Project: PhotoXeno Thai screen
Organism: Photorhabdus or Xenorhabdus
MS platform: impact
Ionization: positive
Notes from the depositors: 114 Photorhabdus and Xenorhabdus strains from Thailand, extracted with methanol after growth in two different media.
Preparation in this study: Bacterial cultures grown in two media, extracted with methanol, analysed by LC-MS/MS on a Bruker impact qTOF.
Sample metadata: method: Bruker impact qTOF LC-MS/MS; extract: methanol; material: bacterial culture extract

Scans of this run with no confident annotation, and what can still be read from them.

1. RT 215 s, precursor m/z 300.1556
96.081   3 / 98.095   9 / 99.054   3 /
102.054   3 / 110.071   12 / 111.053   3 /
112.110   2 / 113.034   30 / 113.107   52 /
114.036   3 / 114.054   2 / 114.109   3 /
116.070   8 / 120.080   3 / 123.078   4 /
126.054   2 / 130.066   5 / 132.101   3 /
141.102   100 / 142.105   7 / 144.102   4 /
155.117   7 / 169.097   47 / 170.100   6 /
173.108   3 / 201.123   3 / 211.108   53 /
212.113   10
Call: Low-mass fragments fit 116.070 C5H10NO2+, 113.107 C6H13N2+, 98.095 C6H12N+.

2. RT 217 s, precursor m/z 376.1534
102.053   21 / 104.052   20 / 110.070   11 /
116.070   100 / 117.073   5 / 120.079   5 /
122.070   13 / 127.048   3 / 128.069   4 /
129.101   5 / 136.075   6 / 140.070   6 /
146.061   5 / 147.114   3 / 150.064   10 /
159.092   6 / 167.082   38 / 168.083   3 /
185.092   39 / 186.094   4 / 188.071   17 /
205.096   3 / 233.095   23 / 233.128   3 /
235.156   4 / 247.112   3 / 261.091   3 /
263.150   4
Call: Ion C15H26N3O6S+, likely [M+H]+ of C15H25N3O6S; structure open. Likely class: Carboxylic acids and derivatives.
Chance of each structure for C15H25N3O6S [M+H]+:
- 43% Glu-Met-Pro, CSCCC(NC(=O)C(N)CCC(=O)O)C(=O)N1CCCC1C(=O)O
- 57% something else
Annotated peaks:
- 102.053 C4H8NO2+
- 104.052 C4H10NS+
- 110.070 C5H8N3+
- 116.070 C5H10NO2+
- 120.079 C8H10N+
- 122.070 C6H8N3+
- 128.069 C6H10NO2+
- 136.075 C8H10NO+
- 140.070 C7H10NO2+
- 146.061 C6H12NOS+
- 150.064 C7H8N3O+
- 159.092 C10H11N2+
- 167.082 C8H11N2O2+
- 185.092 C8H13N2O3+ (C7H13NO3S lost)
- 233.095 C9H17N2O3S+ (C6H9NO3 lost)

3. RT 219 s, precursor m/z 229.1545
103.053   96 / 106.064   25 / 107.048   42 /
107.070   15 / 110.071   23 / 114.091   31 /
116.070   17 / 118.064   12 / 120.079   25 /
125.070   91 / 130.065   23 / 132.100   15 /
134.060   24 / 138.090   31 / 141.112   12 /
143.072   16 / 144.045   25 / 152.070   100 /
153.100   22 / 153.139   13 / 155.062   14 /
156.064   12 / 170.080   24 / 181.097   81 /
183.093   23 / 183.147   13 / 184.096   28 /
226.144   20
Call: Tentative composition C11H21N2O3+. A better scan would help confirm this.
Annotated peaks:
- 103.053 C8H7+ (C3H14N2O3 lost)
- 106.064 C7H8N+ (C4H13NO3 lost)
- 107.048 C7H7O+ (C4H14N2O2 lost)
- 107.070 C4H11O3+ (C7H10N2 lost)
- 114.091 C6H12NO+ (C5H9NO2 lost)
- 116.070 C5H10NO2+ (C6H11NO lost)
- 118.064 C8H8N+ (C3H13NO3 lost)
- 120.079 C8H10N+ (C3H11NO3 lost)
- 125.070 C6H9N2O+ (C5H12O2 lost)
- 130.065 C9H8N+ (C2H13NO3 lost)
- 132.100 C6H14NO2+ (C5H7NO lost)
- 134.060 C8H8NO+ (C3H13NO2 lost)
- 138.090 C8H12NO+ (C3H9NO2 lost)
- 152.070 C8H10NO2+ (C3H11NO lost)
- 153.100 C8H13N2O+ (C3H8O2 lost)
- 153.139 C9H17N2+ (C2H4O3 lost)
- 156.064 C7H10NO3+ (C4H11N lost)
- 170.080 C8H12NO3+ (C3H9N lost)
- 181.097 C9H13N2O2+ (C2H8O lost)
- 183.147 C10H19N2O+ (CH2O2 lost)
- 184.096 C9H14NO3+ (C2H7N lost)

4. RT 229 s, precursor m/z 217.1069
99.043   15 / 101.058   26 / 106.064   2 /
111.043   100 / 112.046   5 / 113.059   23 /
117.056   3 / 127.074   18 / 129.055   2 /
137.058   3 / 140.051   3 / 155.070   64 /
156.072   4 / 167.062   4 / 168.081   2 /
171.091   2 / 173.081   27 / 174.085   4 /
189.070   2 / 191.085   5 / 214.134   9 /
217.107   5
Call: [M+H]+ of C10H16O5; a weak lead is Lactone G (AA-DEG), O=C1CCCCC(=O)OCCOCCO1 or something close to it.
Chance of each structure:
- 27% Lactone G (AA-DEG), O=C1CCCCC(=O)OCCOCCO1 as [M+H]+
- 21% bis(2-hydroxyethyl) hexanedioate, O=C(CCCCC(=O)OCCO)OCCO as [M+H-H2O]+
- 52% something else
Annotated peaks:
- 99.043 C5H7O2+ (C5H10O3 lost)
- 101.058 C5H9O2+ (C5H8O3 lost)
- 111.043 C6H7O2+ (C4H10O3 lost)
- 113.059 C6H9O2+ (C4H8O3 lost)
- 127.074 C7H11O2+ (C3H6O3 lost)
- 155.070 C8H11O3+ (C2H6O2 lost)
- 173.081 C8H13O4+ (C2H4O lost)
- 217.107 C10H17O5+ (precursor)

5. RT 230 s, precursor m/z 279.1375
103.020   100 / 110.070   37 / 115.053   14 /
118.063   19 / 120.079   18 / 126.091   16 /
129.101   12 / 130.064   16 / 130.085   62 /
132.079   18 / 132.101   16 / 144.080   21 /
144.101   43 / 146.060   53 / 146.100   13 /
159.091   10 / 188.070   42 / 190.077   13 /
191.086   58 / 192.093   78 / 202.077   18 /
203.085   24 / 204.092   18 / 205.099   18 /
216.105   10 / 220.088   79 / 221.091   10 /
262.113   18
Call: Mass differences fit NH3 to 262.113.

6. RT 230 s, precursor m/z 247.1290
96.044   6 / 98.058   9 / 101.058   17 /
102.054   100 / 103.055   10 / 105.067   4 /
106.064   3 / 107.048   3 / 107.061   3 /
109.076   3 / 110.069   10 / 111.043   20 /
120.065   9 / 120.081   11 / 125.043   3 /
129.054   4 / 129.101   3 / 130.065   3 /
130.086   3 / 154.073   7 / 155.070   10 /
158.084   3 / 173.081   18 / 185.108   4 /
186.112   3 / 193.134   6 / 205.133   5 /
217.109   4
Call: Low-mass fragments fit 102.054 C4H8NO2+.

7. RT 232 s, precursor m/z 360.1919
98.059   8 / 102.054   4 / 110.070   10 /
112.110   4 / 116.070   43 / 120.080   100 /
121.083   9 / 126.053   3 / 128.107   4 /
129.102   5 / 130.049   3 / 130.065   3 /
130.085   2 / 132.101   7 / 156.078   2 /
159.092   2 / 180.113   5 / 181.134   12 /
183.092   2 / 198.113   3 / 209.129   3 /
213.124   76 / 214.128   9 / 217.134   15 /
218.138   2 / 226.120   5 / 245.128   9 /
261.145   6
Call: [M+H]+ of C19H25N3O4; probably Phe-Pro-Pro, NC(Cc1ccccc1)C(=O)N1CCCC1C(=O)N1CCCC1C(=O)O or a near isomer. Likely class: Polypeptides.
Chance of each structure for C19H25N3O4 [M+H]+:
- 74% Phe-Pro-Pro, NC(Cc1ccccc1)C(=O)N1CCCC1C(=O)N1CCCC1C(=O)O
- 26% something else
Annotated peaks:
- 98.059 C5H8NO+
- 102.054 C4H8NO2+
- 110.070 C5H8N3+
- 116.070 C5H10NO2+
- 120.080 C8H10N+
- 128.107 C7H14NO+
- 132.101 C6H14NO2+
- 180.113 C9H14N3O+ (C10H12O3 lost)
- 181.134 C10H17N2O+ (C9H9NO3 lost)
- 213.124 C10H17N2O3+ (C9H9NO lost)
- 217.134 C13H17N2O+ (C6H9NO3 lost)
- 245.128 C14H17N2O2+ (C5H9NO2 lost)
- 261.145 C16H21O3+ (C3H5N3O lost)

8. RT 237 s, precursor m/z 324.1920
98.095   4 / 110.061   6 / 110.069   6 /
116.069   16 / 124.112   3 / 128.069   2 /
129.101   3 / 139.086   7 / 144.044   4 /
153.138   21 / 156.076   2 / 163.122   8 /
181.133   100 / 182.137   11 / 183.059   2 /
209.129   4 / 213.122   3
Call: Low-mass fragments fit 153.138 C9H17N2+, 116.069 C5H10NO2+.
